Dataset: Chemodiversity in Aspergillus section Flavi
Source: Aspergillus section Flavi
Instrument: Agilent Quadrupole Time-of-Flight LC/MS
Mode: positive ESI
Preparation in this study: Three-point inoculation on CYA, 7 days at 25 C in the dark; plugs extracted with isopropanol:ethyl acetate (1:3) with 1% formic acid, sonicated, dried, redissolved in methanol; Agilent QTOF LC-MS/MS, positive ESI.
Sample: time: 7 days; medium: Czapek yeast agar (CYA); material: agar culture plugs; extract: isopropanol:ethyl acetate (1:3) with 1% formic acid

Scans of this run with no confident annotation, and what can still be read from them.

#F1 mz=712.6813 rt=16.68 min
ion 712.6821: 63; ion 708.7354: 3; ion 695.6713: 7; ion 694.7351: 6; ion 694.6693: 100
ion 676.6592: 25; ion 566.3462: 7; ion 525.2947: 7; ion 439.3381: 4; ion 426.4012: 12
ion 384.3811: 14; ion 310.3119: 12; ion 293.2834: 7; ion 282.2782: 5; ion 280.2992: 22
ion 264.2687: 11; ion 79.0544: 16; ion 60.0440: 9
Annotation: Likely formula C44H89NO5 ([M+H]+, ion C44H90NO5+). Likely class: Sphingolipids.
Annotated peaks: 712.6821 precursor; 694.6693 C44H88NO4+ (loss of H2O); 676.6592 C44H86NO3+ (loss of 2 H2O); 384.3811 C24H50NO2+; 293.2834 C20H37O+; 282.2782 C18H36NO+; 280.2992 C19H38N+; 264.2687 C18H34N+; 79.0544 C6H7+; 60.0440 C2H6NO+

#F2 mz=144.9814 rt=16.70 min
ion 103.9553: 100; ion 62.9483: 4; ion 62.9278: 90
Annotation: Ion formula C2H7ClO3P+; adduct and structure open. Some main peaks are unassigned, so the spectrum may be mixed.

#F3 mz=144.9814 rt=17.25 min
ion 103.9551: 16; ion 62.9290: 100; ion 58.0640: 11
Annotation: Reads as inorganic or metal-containing ion.

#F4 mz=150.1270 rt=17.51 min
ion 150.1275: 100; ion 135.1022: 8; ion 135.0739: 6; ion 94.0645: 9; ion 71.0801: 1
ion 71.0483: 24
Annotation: Tentative composition C10H16N+. This scan alone may not settle the call.

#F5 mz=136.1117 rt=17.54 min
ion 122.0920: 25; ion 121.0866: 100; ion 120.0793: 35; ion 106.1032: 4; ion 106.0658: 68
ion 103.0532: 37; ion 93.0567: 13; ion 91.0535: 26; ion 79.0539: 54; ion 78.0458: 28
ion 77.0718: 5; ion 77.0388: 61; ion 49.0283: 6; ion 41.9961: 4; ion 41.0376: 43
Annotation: Ion formula C9H14N+; adduct and structure open. This scan alone may not settle the call.
Annotated peaks: 106.0658 C7H8N+ (loss of C2H6); 93.0567 C6H7N+•; 91.0535 C7H7+ (loss of C2H7N); 79.0539 C6H7+ (loss of C3H7N); 78.0458 C6H6+•; 77.0388 C6H5+ (loss of C3H9N); 41.0376 C3H5+ (loss of C6H9N)

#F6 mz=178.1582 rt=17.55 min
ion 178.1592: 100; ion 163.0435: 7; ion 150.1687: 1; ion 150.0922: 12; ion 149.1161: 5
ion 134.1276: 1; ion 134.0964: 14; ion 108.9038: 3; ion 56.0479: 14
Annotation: Tentative composition C12H20N+. This scan alone may not settle the call.

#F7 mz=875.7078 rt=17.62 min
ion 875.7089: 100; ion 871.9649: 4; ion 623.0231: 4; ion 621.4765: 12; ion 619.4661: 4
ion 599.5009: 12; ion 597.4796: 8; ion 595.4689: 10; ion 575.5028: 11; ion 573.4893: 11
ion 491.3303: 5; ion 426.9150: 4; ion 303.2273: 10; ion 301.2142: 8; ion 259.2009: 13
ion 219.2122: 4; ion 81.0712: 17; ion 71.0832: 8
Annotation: Tentative composition C55H96NaO6+.

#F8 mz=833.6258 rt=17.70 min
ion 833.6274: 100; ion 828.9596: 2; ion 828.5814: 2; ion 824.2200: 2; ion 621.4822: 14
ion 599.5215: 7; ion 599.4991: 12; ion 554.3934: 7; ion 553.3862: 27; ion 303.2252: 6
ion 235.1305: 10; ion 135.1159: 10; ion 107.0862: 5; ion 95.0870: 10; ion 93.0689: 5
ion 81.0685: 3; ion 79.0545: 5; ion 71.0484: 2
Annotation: Tentative composition C51H86NaO7+. This scan alone may not settle the call.
Ranked candidates for C51H86O7 [M+Na]+: 16% CCC=CCC1C(O)CCC1CC(=O)OCC(COC(=O)CCCCCCCC=CCC=CCCCCC)OC(=O)CCCCCCCC=CCC=CCCCCC; 6% CCC=CCC1C(O)CCC1CC(=O)OC(COC(=O)CCCCCCCC=CCC=CCCCCC)COC(=O)CCCCCCCC=CCC=CCCCCC; 78% other
Annotated peaks: 833.6274 precursor; 621.4822 C39H66NaO4+; 599.5215 C36H71O6+; 235.1305 C12H20NaO3+; 135.1159 C10H15+; 107.0862 C8H11+; 93.0689 C7H9+; 79.0545 C6H7+; 71.0484 C4H7O+

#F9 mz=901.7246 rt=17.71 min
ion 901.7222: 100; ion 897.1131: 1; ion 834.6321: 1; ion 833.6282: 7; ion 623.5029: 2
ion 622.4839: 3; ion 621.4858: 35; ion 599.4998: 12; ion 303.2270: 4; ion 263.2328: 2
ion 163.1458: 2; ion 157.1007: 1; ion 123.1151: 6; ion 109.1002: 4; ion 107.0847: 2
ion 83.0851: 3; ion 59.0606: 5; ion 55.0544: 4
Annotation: Tentative composition C57H98NaO6+.
Annotated peaks: 901.7222 precursor; 263.2328 C16H32NaO+; 109.1002 C8H13+; 107.0847 C8H11+; 83.0851 C6H11+; 55.0544 C4H7+

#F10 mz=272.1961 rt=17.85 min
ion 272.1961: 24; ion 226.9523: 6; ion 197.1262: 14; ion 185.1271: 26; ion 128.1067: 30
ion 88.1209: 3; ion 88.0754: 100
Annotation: Candidate ion formulas, none certain: C13H26N3O3+ (score 0.31, explains 55%). Small ions: 88.0754 C4H10NO+.

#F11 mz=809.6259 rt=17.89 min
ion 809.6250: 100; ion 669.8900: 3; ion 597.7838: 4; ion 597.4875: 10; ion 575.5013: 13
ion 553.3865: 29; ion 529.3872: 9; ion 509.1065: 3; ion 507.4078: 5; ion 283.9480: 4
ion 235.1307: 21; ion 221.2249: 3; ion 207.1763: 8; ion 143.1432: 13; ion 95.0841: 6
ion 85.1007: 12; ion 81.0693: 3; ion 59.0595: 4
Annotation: Small ions: 143.1432 C9H19O+, 85.1007 C6H13+, 81.0693 C6H9+, 59.0595 C2H7N2+.

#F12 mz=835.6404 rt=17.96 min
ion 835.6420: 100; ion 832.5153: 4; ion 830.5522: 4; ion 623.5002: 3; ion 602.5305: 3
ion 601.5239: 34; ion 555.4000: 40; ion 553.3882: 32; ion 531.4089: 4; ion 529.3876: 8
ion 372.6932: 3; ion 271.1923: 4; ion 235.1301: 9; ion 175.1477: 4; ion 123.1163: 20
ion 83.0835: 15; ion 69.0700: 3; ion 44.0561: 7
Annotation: Tentative composition C46H92O10P+.
Ranked candidates for C46H91O10P [M+H]+: 29% CC(C)CCCC(C)CCCC(C)CCCC(C)CC(=O)OCC(COP(=O)(O)OCC(O)CO)OC(=O)CC(C)CCCC(C)CCCC(C)CCCC(C)C; 71% other
Annotated peaks: 835.6420 precursor; 623.5002 C34H72O7P+; 555.4000 C28H60O8P+; 553.3882 C28H58O8P+; 529.3876 C26H58O8P+; 175.1477 C13H19+; 123.1163 C9H15+; 69.0700 C5H9+

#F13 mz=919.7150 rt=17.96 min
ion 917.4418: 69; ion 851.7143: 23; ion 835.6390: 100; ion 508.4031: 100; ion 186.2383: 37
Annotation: Tentative composition C57H100KO6+.
Annotated peaks: 851.7143 C55H95O6+ (loss of C2H5K); 835.6390 C55H88KO3+ (loss of C2H12O3); 508.4031 C33H57KO+•

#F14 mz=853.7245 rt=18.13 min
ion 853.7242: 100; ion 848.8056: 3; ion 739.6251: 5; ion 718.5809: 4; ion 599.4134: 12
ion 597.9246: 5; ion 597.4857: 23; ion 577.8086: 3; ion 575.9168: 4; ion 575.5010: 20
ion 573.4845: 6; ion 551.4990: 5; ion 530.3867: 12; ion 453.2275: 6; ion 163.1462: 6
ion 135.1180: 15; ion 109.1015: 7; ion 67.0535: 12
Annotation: Tentative composition C55H97O6+.

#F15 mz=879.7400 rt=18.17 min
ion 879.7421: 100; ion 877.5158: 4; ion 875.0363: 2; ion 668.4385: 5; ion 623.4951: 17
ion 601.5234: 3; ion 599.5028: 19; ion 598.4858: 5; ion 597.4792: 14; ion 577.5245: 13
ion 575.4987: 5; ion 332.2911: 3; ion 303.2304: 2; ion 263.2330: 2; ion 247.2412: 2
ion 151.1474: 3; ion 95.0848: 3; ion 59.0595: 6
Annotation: Ion formula C55H100NaO6+; adduct and structure open. This scan alone may not settle the call.

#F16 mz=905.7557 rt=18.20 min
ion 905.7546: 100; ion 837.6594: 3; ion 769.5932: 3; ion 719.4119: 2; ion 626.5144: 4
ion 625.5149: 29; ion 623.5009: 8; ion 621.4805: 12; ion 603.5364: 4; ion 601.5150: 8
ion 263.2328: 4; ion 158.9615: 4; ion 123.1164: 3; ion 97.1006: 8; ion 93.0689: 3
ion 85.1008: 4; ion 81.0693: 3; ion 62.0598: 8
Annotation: Likely formula C59H100O6 ([M+H]+, ion C59H101O6+).
Annotated peaks: 905.7546 precursor; 625.5149 C41H69O4+; 623.5009 C41H67O4+; 603.5364 C39H71O4+; 601.5150 C39H69O4+; 123.1164 C9H15+; 97.1006 C7H13+; 93.0689 C7H9+; 85.1008 C6H13+; 81.0693 C6H9+

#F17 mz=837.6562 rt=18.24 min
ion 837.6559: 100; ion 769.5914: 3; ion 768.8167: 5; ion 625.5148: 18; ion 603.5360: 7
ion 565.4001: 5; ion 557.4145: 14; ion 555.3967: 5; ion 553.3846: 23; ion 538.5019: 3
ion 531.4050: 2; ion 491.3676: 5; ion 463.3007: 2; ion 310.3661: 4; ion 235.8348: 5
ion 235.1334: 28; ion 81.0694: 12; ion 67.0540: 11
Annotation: Small ions: 81.0694 C6H9+, 67.0540 C5H7+.

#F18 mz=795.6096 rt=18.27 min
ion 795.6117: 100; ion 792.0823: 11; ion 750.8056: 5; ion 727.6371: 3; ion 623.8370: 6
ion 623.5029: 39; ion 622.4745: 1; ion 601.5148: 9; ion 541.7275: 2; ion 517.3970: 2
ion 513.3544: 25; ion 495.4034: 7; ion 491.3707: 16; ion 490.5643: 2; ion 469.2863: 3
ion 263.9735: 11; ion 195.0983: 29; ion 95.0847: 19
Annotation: Tentative composition C48H84NaO7+.
Annotated peaks: 795.6117 precursor; 195.0983 C9H16NaO3+; 95.0847 C7H11+

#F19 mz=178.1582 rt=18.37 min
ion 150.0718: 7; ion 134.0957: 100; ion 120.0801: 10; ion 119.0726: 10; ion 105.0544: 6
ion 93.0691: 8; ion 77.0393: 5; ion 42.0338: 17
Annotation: Likely formula C12H19N ([M+H]+, ion C12H20N+).
Annotated peaks: 134.0957 C9H12N+ (loss of C3H8); 120.0801 C8H10N+ (loss of C4H10); 93.0691 C7H9+ (loss of C5H11N); 77.0393 C6H5+ (loss of C6H15N); 42.0338 C2H4N+ (loss of C10H16)

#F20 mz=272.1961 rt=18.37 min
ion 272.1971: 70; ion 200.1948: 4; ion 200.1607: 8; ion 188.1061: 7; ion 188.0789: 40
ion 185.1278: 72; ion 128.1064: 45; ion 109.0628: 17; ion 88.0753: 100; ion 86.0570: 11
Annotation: Candidate ion formulas, none certain: C13H26N3O3+ (score 0.47, explains 60%). Small ions: 88.0753 C4H10NO+.

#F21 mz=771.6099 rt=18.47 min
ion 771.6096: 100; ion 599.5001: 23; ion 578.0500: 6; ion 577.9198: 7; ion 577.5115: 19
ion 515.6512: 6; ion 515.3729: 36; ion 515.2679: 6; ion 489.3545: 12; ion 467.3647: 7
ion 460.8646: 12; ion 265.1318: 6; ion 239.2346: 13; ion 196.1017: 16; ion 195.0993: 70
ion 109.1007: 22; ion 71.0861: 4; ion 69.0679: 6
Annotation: Tentative composition C46H84NaO7+.
Annotated peaks: 771.6096 precursor; 195.0993 C9H16NaO3+; 109.1007 C8H13+; 71.0861 C5H11+

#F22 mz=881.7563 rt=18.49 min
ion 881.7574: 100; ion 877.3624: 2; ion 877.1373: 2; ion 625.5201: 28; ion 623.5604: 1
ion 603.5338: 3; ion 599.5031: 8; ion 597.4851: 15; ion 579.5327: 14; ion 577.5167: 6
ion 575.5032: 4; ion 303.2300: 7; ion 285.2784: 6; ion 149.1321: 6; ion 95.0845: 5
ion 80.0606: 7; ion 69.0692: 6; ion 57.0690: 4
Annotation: Likely formula C57H100O6 ([M+H]+, ion C57H101O6+). Likely class: Glycerolipids.
Annotated peaks: 881.7574 precursor; 625.5201 C41H69O4+; 623.5604 C39H75O5+; 603.5338 C39H71O4+; 599.5031 C39H67O4+; 597.4851 C39H65O4+; 579.5327 C37H71O4+; 577.5167 C37H69O4+; 575.5032 C37H67O4+; 303.2300 C20H31O2+; 285.2784 C18H37O2+; 149.1321 C11H17+; 95.0845 C7H11+; 69.0692 C5H9+; 57.0690 C4H9+

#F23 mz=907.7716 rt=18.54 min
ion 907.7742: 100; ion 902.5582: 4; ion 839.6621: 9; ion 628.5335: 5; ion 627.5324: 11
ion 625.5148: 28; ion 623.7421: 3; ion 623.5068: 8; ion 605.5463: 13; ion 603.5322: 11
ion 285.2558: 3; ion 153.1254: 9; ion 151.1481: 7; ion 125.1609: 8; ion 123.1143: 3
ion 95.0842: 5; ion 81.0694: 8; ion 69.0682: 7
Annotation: Tentative composition C59H103O6+.
Annotated peaks: 907.7742 precursor; 627.5324 C41H71O4+; 625.5148 C41H69O4+; 605.5463 C39H73O4+; 603.5322 C39H71O4+; 285.2558 C21H33+; 151.1481 C11H19+; 81.0694 C6H9+

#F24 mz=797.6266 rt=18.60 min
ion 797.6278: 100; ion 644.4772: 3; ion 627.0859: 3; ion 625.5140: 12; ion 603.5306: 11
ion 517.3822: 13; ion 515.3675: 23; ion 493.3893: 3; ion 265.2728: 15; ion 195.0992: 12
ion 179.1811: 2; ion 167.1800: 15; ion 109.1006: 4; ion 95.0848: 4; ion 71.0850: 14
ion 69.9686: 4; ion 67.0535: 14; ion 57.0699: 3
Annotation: Likely formula C48H86O7 ([M+Na]+, ion C48H86NaO7+). Likely class: Glycerolipids. This scan alone may not settle the call.
Annotated peaks: 797.6278 precursor; 625.5140 C39H70NaO4+ (loss of C9H16O3); 515.3675 C30H52NaO5+; 493.3893 C30H53O5+; 195.0992 C9H16NaO3+; 167.1800 C12H23+; 109.1006 C8H13+; 95.0848 C7H11+; 71.0850 C5H11+; 67.0535 C5H7+; 57.0699 C4H9+

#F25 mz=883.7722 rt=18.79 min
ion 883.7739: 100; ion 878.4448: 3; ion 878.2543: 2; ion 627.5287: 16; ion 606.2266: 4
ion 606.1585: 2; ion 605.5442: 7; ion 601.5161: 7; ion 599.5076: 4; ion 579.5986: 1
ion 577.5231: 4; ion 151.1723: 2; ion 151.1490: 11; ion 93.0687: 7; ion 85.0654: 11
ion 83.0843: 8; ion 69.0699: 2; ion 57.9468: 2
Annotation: Tentative composition C55H104NaO6+.
